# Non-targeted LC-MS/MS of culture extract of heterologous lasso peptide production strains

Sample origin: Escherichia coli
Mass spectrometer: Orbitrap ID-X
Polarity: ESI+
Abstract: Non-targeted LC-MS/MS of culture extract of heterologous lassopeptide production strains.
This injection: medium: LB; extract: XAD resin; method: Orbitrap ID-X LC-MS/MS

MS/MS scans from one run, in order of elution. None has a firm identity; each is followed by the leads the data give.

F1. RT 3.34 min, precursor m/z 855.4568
> 25 %: 284.124, 369.213, 397.208, 496.275, 642.343
≤ 25 %: 155.081 [C7H11N2O2+], 186.124 [C8H16N3O2+], 610.318, 625.317, 709.384 [C27H53N10O12+ (C10H10O lost)]
Interpretation: Likely formula C37H62N10O13 ([M+H]+, ion C37H63N10O13+).

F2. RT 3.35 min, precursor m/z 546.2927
> 25 %: 233.128 [C13H17N2O2+], 261.123 [C14H17N2O3+], 376.187 [C19H26N3O5+ (C8H14N2O2 lost)]
≤ 25 %: 72.081 [C4H10N+], 116.071 [C5H10NO2+], 136.076 [C8H10NO+], 143.118 [C7H15N2O+], 171.113, 268.166 [C13H22N3O3+], 279.134 [C14H19N2O4+]
Interpretation: [M+H]+ of C27H39N5O7; a weak lead is CC(N)C(=O)NC(C(=O)N1CCCC1C(=O)NC(Cc1ccc(O)cc1)C(=O)N1CCCC1C(=O)O)C(C)C or something close to it. Likely class: Polypeptides.
Ranked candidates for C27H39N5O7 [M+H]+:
- CC(N)C(=O)NC(C(=O)N1CCCC1C(=O)NC(Cc1ccc(O)cc1)C(=O)N1CCCC1C(=O)O)C(C)C 0.62
- none of these 0.38

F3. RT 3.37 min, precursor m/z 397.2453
> 25 %: 70.065 [C4H8N+], 139.087 [C7H11N2O+], 215.139 [C10H19N2O3+ (C9H14N2O2 lost)]
≤ 25 %: 84.081 [C5H10N+], 86.096 [C5H12N+], 98.096 [C6H12N+], 99.055 [C4H7N2O+], 169.134 [C9H17N2O+], 183.113 [C9H15N2O2+], 284.161 [C13H22N3O4+ (C6H11NO lost)]
Interpretation: Likely formula C19H32N4O5 ([M+H]+, ion C19H33N4O5+).

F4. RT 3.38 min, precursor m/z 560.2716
> 25 %: 141.102 [C7H13N2O+], 245.113 [C10H17N2O5+]
≤ 25 %: 120.081 [C8H10N+], 169.097 [C8H13N2O2+], 217.134 [C13H17N2O+], 316.165 [C17H22N3O3+], 392.182 [C19H26N3O6+ (C8H12N2O2 lost)], 560.271 [C27H38N5O8+ precursor]
Interpretation: [M+H]+ of C27H37N5O8; probably CC(N)C(=O)N1CCCC1C(=O)NC(Cc1ccccc1)C(=O)N1CCCC1C(=O)NC(CCC(=O)O)C(=O)O or a near isomer. Likely class: Polypeptides.
Ranked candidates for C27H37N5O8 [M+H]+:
- CC(N)C(=O)N1CCCC1C(=O)NC(Cc1ccccc1)C(=O)N1CCCC1C(=O)NC(CCC(=O)O)C(=O)O 0.77
- none of these 0.23

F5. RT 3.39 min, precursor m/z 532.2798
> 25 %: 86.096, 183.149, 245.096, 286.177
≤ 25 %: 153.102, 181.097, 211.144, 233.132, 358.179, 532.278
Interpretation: Low-mass fragments fit 153.102 C8H13N2O+, 86.096 C5H12N+. Possible markers: 86.096 (leucine or isoleucine immonium).

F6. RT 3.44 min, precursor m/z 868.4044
> 25 %: 195.113 [C10H15N2O2+], 227.103 [C10H15N2O4+], 296.124, 296.161, 324.156, 437.240, 522.219, 670.340
≤ 25 %: 551.282, 635.303
Interpretation: Tentative composition C37H58N9O15+. A better scan would help confirm this.

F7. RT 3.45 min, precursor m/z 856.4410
> 25 %: 284.125, 369.214, 397.209, 496.277, 643.329 [C28H47N6O11+]
≤ 25 %: 155.081 [C7H11N2O2+], 186.124 [C8H16N3O2+], 256.129 [C11H18N3O4+], 468.282, 610.319
Interpretation: Likely formula C37H61N9O14 ([M+H]+, ion C37H62N9O14+). Likely class: Carboxylic acids and derivatives.
Ranked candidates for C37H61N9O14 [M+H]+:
- CCC(C)C(NC(=O)C(CCC(=O)O)NC(=O)CNC(=O)C1CCCN1C(=O)C(NC(=O)C(N)CC(N)=O)C(C)C)C(=O)NC(C(=O)NC(CCC(=O)O)C(=O)O)C(C)C (in silico) 0.07
- CC(C)CC(NC(=O)C(CCC(=O)O)NC(=O)CNC(=O)C1CCCN1C(=O)C(NC(=O)C(N)CC(N)=O)C(C)C)C(=O)NC(C(=O)NC(CCC(=O)O)C(=O)O)C(C)C (in silico) 0.04
- none of these 0.89

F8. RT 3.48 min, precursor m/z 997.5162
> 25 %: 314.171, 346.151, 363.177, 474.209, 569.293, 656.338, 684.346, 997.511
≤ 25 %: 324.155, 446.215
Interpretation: Unknown.
